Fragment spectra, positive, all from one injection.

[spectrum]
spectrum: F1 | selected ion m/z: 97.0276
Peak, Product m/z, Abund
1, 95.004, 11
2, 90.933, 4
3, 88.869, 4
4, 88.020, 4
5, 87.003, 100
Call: Tentative composition C5H5O2+. This scan alone may not settle the call. Some main peaks are unassigned, so the spectrum may be mixed. tR 14.8 min.

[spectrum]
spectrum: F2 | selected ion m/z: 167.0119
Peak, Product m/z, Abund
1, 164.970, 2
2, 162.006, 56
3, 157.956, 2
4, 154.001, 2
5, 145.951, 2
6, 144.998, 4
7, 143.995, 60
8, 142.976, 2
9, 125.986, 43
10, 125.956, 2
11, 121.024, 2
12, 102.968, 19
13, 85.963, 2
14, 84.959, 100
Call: Reads as inorganic or metal-containing ion. tR 14.8 min.

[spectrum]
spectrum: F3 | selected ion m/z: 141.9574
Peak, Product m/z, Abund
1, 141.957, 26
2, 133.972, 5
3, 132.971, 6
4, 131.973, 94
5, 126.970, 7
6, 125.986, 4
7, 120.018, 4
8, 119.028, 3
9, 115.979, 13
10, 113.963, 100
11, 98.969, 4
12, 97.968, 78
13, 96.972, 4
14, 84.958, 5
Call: Reads as inorganic or metal-containing ion. tR 14.9 min.

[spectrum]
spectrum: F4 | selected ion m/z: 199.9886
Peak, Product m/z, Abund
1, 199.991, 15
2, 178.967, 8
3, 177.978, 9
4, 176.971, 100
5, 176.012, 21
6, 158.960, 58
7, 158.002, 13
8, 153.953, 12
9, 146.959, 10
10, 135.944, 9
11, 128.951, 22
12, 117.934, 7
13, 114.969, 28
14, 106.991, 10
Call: Reads as inorganic or metal-containing ion. tR 14.9 min.

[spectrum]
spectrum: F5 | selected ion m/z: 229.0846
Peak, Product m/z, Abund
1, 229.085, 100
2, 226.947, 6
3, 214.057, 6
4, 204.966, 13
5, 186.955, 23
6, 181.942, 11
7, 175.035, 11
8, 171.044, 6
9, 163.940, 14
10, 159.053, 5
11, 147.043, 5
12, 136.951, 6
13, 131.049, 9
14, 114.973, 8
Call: Tentative composition C14H13O3+. tR 15.0 min.

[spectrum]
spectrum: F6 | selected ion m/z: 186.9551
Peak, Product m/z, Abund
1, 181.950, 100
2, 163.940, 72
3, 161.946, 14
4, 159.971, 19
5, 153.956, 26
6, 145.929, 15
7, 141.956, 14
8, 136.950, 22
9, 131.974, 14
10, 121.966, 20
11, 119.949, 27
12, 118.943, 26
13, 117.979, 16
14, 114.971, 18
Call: Reads as inorganic or metal-containing ion. tR 15.0 min.

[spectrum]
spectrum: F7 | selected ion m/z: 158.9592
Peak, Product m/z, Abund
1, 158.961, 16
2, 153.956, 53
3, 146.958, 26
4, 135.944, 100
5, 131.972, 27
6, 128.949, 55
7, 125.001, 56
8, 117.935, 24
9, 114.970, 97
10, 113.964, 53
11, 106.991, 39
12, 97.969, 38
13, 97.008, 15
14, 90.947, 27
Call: Reads as inorganic or metal-containing ion. tR 15.0 min.

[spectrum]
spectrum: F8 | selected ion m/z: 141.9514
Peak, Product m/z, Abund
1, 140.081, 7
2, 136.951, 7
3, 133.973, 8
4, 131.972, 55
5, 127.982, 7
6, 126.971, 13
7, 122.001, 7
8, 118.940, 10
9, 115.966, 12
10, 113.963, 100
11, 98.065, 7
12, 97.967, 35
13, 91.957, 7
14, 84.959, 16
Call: Reads as inorganic or metal-containing ion. tR 15.0 min.

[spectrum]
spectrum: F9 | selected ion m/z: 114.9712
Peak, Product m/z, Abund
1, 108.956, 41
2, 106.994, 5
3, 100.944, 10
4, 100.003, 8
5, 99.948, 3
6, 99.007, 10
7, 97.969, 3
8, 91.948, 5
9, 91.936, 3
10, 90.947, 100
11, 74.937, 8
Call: Reads as inorganic or metal-containing ion. tR 15.0 min.

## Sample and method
Species: Citrus sinensis
Acquired on: maXis 4G
Preparation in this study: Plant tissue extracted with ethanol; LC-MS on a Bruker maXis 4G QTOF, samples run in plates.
Hlb disease rating: 5
Genotype: rootstock: Swingle
Strain: Valencia
Material: Budwood
Study: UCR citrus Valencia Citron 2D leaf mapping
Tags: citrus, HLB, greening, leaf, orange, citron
